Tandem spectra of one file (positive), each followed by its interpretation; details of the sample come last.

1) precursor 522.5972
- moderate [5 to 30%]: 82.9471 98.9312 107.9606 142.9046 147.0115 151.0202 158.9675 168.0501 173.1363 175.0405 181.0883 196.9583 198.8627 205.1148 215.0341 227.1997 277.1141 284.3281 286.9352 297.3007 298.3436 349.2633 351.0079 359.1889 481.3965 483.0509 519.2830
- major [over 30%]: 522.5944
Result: Best ion formula, uncertain: C36H76N+. Much of the strong signal is not assigned to this ion. tR 625 s.

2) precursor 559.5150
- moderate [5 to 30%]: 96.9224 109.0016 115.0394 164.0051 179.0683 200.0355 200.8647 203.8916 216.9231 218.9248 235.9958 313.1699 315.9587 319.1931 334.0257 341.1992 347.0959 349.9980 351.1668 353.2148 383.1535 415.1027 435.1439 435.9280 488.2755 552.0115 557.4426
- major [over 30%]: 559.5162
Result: Best ion formula, uncertain: C34H68N2NaO2+. This ion alone may not settle the call. Much of the strong signal is not assigned to this ion. tR 725 s.

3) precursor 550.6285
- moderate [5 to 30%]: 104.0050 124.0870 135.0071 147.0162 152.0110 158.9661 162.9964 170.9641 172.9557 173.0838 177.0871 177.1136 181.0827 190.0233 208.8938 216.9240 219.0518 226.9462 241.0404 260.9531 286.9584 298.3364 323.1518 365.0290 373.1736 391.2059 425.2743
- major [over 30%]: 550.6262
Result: Best ion formula, uncertain: C38H80N+. This scan alone may not settle the call. tR 713 s.

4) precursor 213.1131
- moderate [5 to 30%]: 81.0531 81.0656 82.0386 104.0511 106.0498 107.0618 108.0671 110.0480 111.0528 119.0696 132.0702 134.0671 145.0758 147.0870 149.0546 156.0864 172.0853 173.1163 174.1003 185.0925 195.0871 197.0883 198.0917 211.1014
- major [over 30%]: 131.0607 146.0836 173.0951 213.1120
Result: Best ion formula, uncertain: C12H13N4+. tR 787 s.

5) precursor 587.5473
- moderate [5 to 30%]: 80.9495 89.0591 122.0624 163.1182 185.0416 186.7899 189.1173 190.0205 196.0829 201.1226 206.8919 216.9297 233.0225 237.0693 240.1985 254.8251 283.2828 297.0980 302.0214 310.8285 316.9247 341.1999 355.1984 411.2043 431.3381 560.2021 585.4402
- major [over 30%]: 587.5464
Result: Best ion formula, uncertain: C36H72N2NaO2+. This ion alone may not settle the call. tR 628 s.

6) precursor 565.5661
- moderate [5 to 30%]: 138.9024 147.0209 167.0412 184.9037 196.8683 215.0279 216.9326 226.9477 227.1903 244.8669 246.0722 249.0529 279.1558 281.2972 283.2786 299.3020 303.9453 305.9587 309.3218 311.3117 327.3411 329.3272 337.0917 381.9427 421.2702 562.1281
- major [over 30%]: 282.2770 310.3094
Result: Best ion formula, uncertain: C36H73N2O2+. Much of the strong signal is not assigned to this ion. tR 630 s.

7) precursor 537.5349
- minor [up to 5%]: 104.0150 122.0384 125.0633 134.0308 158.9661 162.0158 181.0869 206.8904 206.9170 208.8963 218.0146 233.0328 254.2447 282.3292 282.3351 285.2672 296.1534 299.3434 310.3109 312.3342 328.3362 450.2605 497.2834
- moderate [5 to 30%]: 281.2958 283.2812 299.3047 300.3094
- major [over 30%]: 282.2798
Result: Likely formula C34H68N2O2 ([M+H]+, ion C34H69N2O2+). This scan alone may not settle the call. tR 733 s.
Assigned peaks: 299.3047 C18H39N2O+ | 282.2798 C18H36NO+ | 281.2958 C18H37N2+
Possible structures for C34H68N2O2 [M+H]+ (probability): N-[2-(hexadecanoylamino)ethyl]hexadecanamide, CCCCCCCCCCCCCCCC(=O)NCCNC(=O)CCCCCCCCCCCCCCC (28%) | 2-hexyl-N-[2-(2-hexyldecanoylamino)ethyl]decanamide, CCCCCCCCC(CCCCCC)C(=O)NCCNC(=O)C(CCCCCC)CCCCCCCC (4%) | something else (68%)

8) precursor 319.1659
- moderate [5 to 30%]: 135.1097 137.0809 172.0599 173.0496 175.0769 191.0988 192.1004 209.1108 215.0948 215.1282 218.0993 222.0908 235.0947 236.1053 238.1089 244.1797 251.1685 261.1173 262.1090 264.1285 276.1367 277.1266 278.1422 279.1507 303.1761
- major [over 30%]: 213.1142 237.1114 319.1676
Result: No annotation. tR 785 s.

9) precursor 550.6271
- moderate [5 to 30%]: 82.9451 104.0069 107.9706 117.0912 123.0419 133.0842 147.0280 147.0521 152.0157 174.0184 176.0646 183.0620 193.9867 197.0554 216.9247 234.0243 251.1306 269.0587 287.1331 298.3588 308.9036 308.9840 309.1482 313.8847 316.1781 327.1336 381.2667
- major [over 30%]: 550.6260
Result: Best ion formula, uncertain: C38H80N+. This scan alone may not settle the call. tR 715 s.

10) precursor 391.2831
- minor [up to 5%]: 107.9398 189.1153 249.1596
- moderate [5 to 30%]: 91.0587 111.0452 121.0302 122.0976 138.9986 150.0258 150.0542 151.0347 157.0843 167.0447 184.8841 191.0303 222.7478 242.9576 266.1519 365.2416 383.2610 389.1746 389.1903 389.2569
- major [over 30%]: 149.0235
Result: Tentatively Dioctyl Phthalate, CCCCCCCCOC(=O)c1ccccc1C(=O)OCCCCCCCC or a related isomer (C24H38O4, [M+H]+). Class: Benzene and substituted derivatives. tR 543 s.
Assigned peaks: 149.0235 C8H5O3+
Possible structures for C24H38O4 [M+H]+ (probability): Dioctyl Phthalate, CCCCCCCCOC(=O)c1ccccc1C(=O)OCCCCCCCC (7%) | 2-O-octan-3-yl 1-O-octyl benzene-1,2-dicarboxylate, CCCCCCCCOC(=O)c1ccccc1C(=O)OC(CC)CCCCC (6%) | 2-hexadecoxycarbonylbenzoic acid, CCCCCCCCCCCCCCCCOC(=O)c1ccccc1C(=O)O (4%) | something else (83%)

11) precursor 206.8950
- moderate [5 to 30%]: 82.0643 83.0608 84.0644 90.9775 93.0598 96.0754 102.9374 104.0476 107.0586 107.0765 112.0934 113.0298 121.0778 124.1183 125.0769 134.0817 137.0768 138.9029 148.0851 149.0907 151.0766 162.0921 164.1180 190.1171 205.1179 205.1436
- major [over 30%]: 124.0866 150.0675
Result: Best ion formula, uncertain: C5HBrKN2+. Much of the strong signal is not assigned to this ion. tR 701 s.

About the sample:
Instrument: maXis
Study design: Metabolomics of coral and algal interface samples, with Porites coral listed as the organism. Blanks and pooled QC runs are included.
Run type: blank
Method: maXis QTOF
Data set: Coral Interface Metabolomics
Repository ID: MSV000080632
